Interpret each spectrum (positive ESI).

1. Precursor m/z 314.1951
mz[93.070]=19.1 <C7H9+>
mz[107.085]=32.1 <C8H11+>
mz[113.060]=53.0 <C6H9O2+>
mz[119.085]=24.1 <C9H11+>
mz[123.080]=51.4 <C8H11O+>
mz[133.101]=75.4 <C10H13+>
mz[147.117]=100.0 <C11H15+>
mz[165.127]=40.0 <C11H17O+>
mz[175.148]=52.1 <C13H19+>
mz[203.143]=65.9 <C14H19O+>
ID: Best ion formula, uncertain: C16H28NO5+. Confidence 0.62. It comes off at 1023 s.

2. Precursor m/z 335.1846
mz[109.101]=14.9 <C8H13+>
mz[208.107]=16.0
mz[257.154]=14.7 <C17H21O2+ (loss of C2H6O3)>
mz[271.169]=25.6 <C18H23O2+ (loss of CH2O2 + H2O)>
mz[275.164]=17.1 <C17H23O3+ (loss of C2H4O2)>
mz[289.179]=26.9 <C18H25O3+ (loss of CH2O2)>
mz[299.163]=17.7 <C19H23O3+ (loss of 2 H2O)>
mz[317.173]=36.4
mz[317.210]=15.3
mz[335.183]=100.0 <C19H27O5+ precursor>
ID: The ion is C19H27O5+. Confidence 1.00. It comes off at 991 s.

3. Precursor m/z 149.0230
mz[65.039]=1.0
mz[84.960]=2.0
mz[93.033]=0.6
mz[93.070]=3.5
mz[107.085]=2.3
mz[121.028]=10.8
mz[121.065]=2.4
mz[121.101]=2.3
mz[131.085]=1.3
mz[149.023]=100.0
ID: The ion is C8H5O3+. Possibly formed in the source. It comes off at 998 s.

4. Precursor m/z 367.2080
mz[113.060]=4.0 <C6H9O2+>
mz[143.031]=80.1 <C4H8NaO4+>
mz[247.166]=24.7 <C14H24NaO2+>
mz[367.208]=100.0 <C18H32NaO6+ precursor>
ID: C18H32NaO6+; most likely C18H32O6 as [M+Na]+. No structure assigned. Confidence 0.75. It comes off at 1052 s.

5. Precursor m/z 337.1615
mz[99.005]=13.8 <C2H4NaO3+>
mz[109.101]=6.5 <C8H13+>
mz[133.101]=6.3 <C10H13+>
mz[147.117]=6.8 <C11H15+>
mz[243.135]=21.1 <C14H20NaO2+ (loss of C2H6O4)>
mz[261.146]=100.0 <C14H22NaO3+ (loss of C2H4O3)>
mz[273.184]=6.3
mz[319.152]=11.3 <C16H24NaO5+ (loss of H2O)>
mz[319.187]=8.8
mz[337.162]=76.7 <C16H26NaO6+ precursor>
ID: Best ion formula, uncertain: C16H26NaO6+. Confidence 0.83. It comes off at 988 s.

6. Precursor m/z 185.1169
mz[69.070]=25.1 <C5H9+>
mz[107.086]=22.9 <C8H11+ (loss of C2H6O3)>
mz[121.101]=34.0 <C9H13+ (loss of CH2O2 + H2O)>
mz[129.070]=27.0
mz[139.112]=26.1 <C9H15O+ (loss of CH2O2)>
mz[143.085]=50.5
mz[149.096]=33.9 <C10H13O+ (loss of 2 H2O)>
mz[157.101]=100.0
mz[167.107]=35.6 <C10H15O2+ (loss of H2O)>
mz[170.109]=26.7
ID: C10H17O3+; most likely C10H16O3 as [M+H]+. No structure assigned. Confidence 0.83. It comes off at 981 s.

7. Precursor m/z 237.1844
mz[57.070]=46.7 <C4H9+>
mz[109.101]=37.2 <C8H13+>
mz[121.101]=45.6 <C9H13+>
mz[135.117]=35.7 <C10H15+>
mz[177.127]=40.0 <C12H17O+ (loss of C3H8O)>
mz[181.122]=50.8 <C11H17O2+ (loss of C4H8)>
mz[191.143]=37.7 <C13H19O+ (loss of C2H6O)>
mz[219.138]=67.0
mz[219.174]=65.0 <C15H23O+ (loss of H2O)>
mz[237.185]=100.0 <C15H25O2+ precursor>
ID: C15H25O2+; most likely C15H24O2 as [M+H]+. No structure assigned. Confidence 0.74. It comes off at 1052 s.

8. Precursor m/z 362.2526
mz[95.085]=57.9 <C7H11+>
mz[103.039]=32.2 <C4H7O3+>
mz[107.085]=31.1 <C8H11+>
mz[109.101]=71.1 <C8H13+>
mz[121.049]=67.3 <C4H9O4+>
mz[123.117]=26.2 <C9H15+>
mz[149.133]=34.4 <C11H17+>
mz[151.112]=33.0 <C10H15O+>
mz[153.127]=29.2 <C10H17O+>
mz[207.174]=100.0
ID: Best ion formula, uncertain: C18H36NO6+. Another ion of the same compound would help confirm this. Confidence 0.68. It comes off at 1055 s.

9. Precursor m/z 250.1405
mz[136.037]=47.5 <C5H7NNaO2+>
mz[162.099]=2.0
mz[190.167]=2.1
mz[218.046]=14.3
mz[232.141]=2.9
mz[232.177]=3.0
mz[250.141]=100.0 <C12H21NNaO3+ precursor>
ID: C12H21NNaO3+; most likely C12H21NO3 as [M+Na]+. No structure assigned. Another ion of the same compound would help confirm this. Confidence 0.71. It comes off at 1019 s.

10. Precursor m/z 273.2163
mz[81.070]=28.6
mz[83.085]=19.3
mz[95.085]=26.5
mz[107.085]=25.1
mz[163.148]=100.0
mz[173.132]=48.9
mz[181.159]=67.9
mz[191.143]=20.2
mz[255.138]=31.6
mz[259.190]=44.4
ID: Small ions: 95.085 C7H11+, 83.085 C6H11+, 81.070 C6H9+. Formula candidates: C14H29N2O3+, score 0.11. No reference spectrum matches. It comes off at 1022 s.

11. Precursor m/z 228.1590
mz[69.070]=11.7 <C5H9+>
mz[81.070]=18.6 <C6H9+>
mz[83.085]=27.2 <C6H11+>
mz[95.085]=47.3 <C7H11+>
mz[97.101]=18.4 <C7H13+>
mz[109.101]=34.5 <C8H13+>
mz[112.076]=100.0 <C6H10NO+>
mz[175.148]=43.9
mz[193.159]=14.9
mz[196.064]=11.6
ID: C12H22NO3+; most likely C12H21NO3 as [M+H]+. No structure assigned. Confidence 0.77. It comes off at 1021 s.

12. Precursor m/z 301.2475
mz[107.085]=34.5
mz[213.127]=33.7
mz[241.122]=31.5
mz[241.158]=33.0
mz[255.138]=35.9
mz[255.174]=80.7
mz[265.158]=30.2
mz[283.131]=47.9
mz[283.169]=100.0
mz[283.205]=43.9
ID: Formula: undetermined. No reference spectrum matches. It comes off at 1022 s.

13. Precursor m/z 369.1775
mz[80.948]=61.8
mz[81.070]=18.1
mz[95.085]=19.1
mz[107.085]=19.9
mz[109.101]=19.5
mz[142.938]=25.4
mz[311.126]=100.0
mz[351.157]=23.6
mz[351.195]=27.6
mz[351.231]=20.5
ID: Small ions: 109.101 C8H13+, 107.085 C8H11+, 95.085 C7H11+, 81.070 C6H9+. Formula: undetermined. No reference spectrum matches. It comes off at 1049 s.

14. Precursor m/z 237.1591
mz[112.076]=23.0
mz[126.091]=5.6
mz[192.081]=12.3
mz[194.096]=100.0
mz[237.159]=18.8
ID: Small ions: 126.091 C7H12NO+, 112.076 C6H10NO+. Formula: undetermined. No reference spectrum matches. It comes off at 947 s.

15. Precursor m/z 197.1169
mz[101.079]=10.2
mz[107.085]=7.4 <C8H11+ (loss of C3H6O3)>
mz[133.101]=9.7 <C10H13+ (loss of CH2O2 + H2O)>
mz[135.117]=18.7 <C10H15+ (loss of CH2O3)>
mz[137.096]=6.4 <C9H13O+ (loss of C2H4O2)>
mz[151.112]=9.5 <C10H15O+ (loss of CH2O2)>
mz[161.096]=9.2 <C11H13O+ (loss of 2 H2O)>
mz[169.101]=7.1
mz[179.107]=49.2 <C11H15O2+ (loss of H2O)>
mz[197.118]=100.0 <C11H17O3+ precursor>
ID: Tentatively Loliolide, CC1(C)CC(O)CC2(C)OC(=O)C=C12 (C11H16O3, [M+H]+). Confidence 0.66. It comes off at 999 s.
Candidates for C11H16O3 [M+H]+, with the chance of each: Loliolide, CC1(C)CC(O)CC2(C)OC(=O)C=C12: 0.66 | other: 0.34

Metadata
Mass spectrometer: Q Exactive HF
Study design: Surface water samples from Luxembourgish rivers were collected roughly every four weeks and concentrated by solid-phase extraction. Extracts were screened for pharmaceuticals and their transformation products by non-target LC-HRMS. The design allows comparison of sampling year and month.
Setting: river, Luxembourg monitoring
Material: river surface water
Method: LC-HRMS Q Exactive HF, positive mode
Extract: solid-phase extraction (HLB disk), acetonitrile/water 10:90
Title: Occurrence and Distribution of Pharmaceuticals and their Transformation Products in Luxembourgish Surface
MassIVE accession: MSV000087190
